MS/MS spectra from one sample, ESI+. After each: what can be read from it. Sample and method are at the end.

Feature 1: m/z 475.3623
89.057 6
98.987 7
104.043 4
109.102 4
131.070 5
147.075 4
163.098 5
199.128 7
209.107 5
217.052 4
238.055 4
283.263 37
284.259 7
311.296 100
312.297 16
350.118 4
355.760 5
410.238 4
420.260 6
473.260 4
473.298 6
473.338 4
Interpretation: Tentative composition C26H51O7+. This scan alone may not settle the call. Observed at 480 s.

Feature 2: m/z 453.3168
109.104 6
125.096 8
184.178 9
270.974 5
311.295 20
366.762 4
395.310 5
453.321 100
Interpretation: Tentative composition C24H46NaO6+. This ion alone may not settle the call. Observed at 483 s.

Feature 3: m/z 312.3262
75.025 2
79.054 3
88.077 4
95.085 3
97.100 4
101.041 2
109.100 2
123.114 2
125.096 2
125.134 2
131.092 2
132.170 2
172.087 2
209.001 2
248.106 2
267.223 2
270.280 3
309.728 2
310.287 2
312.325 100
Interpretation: Tentative composition C20H42NO+. Observed at 484 s.

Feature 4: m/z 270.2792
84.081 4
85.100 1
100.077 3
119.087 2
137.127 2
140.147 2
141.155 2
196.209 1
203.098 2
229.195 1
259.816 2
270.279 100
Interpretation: Tentative composition C17H36NO+. This scan alone may not settle the call. Observed at 488 s.

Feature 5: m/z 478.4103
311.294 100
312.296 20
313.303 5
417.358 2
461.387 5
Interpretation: Ion formula C26H56NO6+; adduct and structure open. Some main peaks are unassigned, so the spectrum may be mixed. Observed at 491 s.

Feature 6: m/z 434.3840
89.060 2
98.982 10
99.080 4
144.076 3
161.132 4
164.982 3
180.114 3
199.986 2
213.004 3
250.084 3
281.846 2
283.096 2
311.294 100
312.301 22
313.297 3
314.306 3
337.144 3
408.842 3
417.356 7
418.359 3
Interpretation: Ion formula C24H52NO5+; adduct and structure open. Some main peaks are unassigned, so the spectrum may be mixed. Observed at 492 s.

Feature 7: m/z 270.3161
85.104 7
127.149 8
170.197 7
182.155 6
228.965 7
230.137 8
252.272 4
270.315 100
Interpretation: Tentative composition C18H40N+. Observed at 492 s.

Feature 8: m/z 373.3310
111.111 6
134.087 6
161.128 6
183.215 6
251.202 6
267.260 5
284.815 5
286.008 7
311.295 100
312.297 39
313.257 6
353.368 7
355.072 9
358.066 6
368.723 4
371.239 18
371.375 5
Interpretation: Ion C22H45O4+, likely [M+H]+ of C22H44O4; structure open. This scan alone may not settle the call. Estimated probability 0.78. Observed at 494 s.
Chance of each structure for C22H44O4 [M+H]+: 2-(2-hydroxyethoxy)ethyl octadecanoate, CCCCCCCCCCCCCCCCCC(=O)OCCOCCO: 34% | 2-(2-hydroxyethoxy)ethyl 16-methylheptadecanoate, CC(C)CCCCCCCCCCCCCCC(=O)OCCOCCO: 8% | 2-(2-hydroxyethoxy)ethyl 2-octyldecanoate, CCCCCCCCC(CCCCCCCC)C(=O)OCCOCCO: 7% | not listed: 51%
Peak assignments: 311.295 = C20H39O2+ (loss of C2H6O2)

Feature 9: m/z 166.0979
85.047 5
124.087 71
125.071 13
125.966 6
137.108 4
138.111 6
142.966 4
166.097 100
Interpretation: Ion C8H12N3O+, likely [M+H]+ of C8H11N3O; structure open. Estimated probability 0.82. Observed at 499 s.
Peak assignments: 124.087 = C6H10N3+ (loss of C2H2O) | 125.071 = C6H9N2O+ (loss of C2H3N) | 166.097 = C8H12N3O+ precursor

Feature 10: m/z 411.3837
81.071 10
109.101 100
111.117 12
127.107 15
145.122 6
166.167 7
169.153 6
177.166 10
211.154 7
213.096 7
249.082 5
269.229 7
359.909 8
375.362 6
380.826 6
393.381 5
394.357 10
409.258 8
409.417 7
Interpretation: Tentative composition C26H51O3+. Estimated probability 0.70. Observed at 500 s.
Chance of each structure for C26H50O3 [M+H]+: 4-(oxolan-2-yl)butan-2-yl octadecanoate, CCCCCCCCCCCCCCCCCC(=O)OC(C)CCC1CCCO1: 30% | 6-(oxiran-2-yl)hexyl octadecanoate, CCCCCCCCCCCCCCCCCC(=O)OCCCCCCC1CO1: 8% | not listed: 62%
Peak assignments: 81.071 = C6H9+ | 109.101 = C8H13+ | 111.117 = C8H15+ | 145.122 = C8H17O2+ | 375.362 = C26H47O+ (loss of 2 H2O)

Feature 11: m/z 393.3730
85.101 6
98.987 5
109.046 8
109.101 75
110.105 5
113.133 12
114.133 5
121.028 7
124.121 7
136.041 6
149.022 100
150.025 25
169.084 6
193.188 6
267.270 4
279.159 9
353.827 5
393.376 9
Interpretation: Tentative composition C26H49O2+. This scan alone may not settle the call. Observed at 501 s.

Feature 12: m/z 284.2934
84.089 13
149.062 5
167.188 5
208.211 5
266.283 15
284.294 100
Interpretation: Tentative composition C18H38NO+. Observed at 502 s.

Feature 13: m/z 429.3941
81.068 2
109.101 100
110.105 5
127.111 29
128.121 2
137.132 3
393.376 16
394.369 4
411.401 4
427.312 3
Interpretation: Ion formula C26H53O4+; adduct and structure open. This scan alone may not settle the call. Estimated probability 0.91. Observed at 502 s.
Peak assignments: 109.101 = C8H13+ | 127.111 = C8H15O+

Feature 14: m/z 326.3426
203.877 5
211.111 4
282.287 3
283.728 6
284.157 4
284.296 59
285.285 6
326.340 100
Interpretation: Ion formula C21H44NO+; adduct and structure open. This scan alone may not settle the call. Observed at 507 s.

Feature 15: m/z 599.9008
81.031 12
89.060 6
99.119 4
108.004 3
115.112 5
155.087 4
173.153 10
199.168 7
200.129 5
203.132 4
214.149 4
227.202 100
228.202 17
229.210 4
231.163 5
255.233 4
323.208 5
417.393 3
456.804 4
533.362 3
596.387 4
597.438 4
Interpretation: Low-mass fragments fit 115.112 C7H15O+, 89.060 C4H9O2+. No confident formula. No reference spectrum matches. Observed at 512 s.

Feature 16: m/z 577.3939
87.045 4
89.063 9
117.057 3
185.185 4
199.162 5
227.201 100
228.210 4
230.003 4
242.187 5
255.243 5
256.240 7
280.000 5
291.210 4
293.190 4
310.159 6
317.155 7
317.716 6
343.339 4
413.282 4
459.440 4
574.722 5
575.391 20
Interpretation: Tentative composition C30H57O10+. Estimated probability 0.57. Observed at 514 s.
Chance of each structure for C30H56O10 [M+H]+: CCCCCCCCCCCC(O)CC(=O)OC(CCCCCCC)CC(=O)OC1OC(CO)C(O)C(O)C1O: 37% | C=C(C)C(=O)OCCOCCOCCOCCOCCOCCOCCOC(=O)CCCCCCCCCCC: 8% | CCCCCCCCCCCC(CC(=O)OC(=O)CC(O)CCCCCCC)OC1OC(CO)C(O)C(O)C1O: 4% | not listed: 51%
Peak assignments: 87.045 = C4H7O2+ | 227.201 = C14H27O2+

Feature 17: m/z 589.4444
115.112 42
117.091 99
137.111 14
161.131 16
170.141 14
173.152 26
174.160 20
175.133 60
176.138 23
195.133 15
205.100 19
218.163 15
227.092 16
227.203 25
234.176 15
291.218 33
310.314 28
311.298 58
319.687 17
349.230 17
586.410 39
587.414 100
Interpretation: Tentative composition C36H61O6+. This scan alone may not settle the call. Observed at 517 s.

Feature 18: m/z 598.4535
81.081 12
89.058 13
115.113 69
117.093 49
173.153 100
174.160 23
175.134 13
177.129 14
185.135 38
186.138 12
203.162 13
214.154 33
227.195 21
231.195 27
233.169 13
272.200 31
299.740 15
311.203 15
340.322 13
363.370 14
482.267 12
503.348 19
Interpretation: Tentative composition C30H64NO10+. This scan alone may not settle the call. Observed at 517 s.

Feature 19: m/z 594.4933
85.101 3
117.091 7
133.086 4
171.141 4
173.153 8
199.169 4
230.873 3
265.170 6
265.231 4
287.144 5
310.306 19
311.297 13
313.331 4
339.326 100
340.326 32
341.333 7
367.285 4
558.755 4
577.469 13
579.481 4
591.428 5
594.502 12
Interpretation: Ion C32H68NO8+, likely [M+NH4]+ of C32H64O8; structure open. Some main peaks are unassigned, so the spectrum may be mixed. Observed at 519 s.

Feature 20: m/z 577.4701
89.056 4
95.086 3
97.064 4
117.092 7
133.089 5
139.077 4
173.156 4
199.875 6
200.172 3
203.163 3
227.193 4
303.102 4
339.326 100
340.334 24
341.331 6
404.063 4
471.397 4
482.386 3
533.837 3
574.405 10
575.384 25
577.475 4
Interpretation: Ion C32H65O8+, likely [M+H]+ of C32H64O8; structure open. Estimated probability 0.84. Observed at 519 s.
Chance of each structure for C32H64O8 [M+H]+: CCCCCCCCCCCCCCCCCC(=O)OCCCCOCCOCCOCCOCCOCCO: 11% | CCCCCCCCCCCCCCCCCCCC(=O)OCCOCCOCCOCCOCCOCCO (in silico): 10% | not listed: 79%
Peak assignments: 117.092 = C6H13O2+ | 339.326 = C22H43O2+

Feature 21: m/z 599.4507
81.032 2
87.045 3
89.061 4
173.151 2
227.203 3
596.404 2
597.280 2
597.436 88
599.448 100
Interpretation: Tentative composition C32H64NaO8+. This ion alone may not settle the call. Observed at 520 s.

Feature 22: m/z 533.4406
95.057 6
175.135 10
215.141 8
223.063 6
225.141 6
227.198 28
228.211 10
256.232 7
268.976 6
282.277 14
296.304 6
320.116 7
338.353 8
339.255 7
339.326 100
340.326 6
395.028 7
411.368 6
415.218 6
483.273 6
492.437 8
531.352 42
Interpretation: Ion C30H61O7+, likely [M+H]+ of C30H60O7; structure open. This scan alone may not settle the call. Estimated probability 0.92. Observed at 520 s.
Chance of each structure for C30H60O7 [M+H]+: CCCCCCCCCCCCCCCCCCCC(=O)OCCOCCOCCOCCOCCO (in silico): 13% | not listed: 87%
Peak assignments: 339.326 = C22H43O2+ (loss of C8H18O5)

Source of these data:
Sample origin: Homo sapiens
MS platform: maXis
Study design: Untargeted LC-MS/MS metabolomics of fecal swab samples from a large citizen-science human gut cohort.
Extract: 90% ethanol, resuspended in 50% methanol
Material: feces
Title: AmericanGut3K dataset
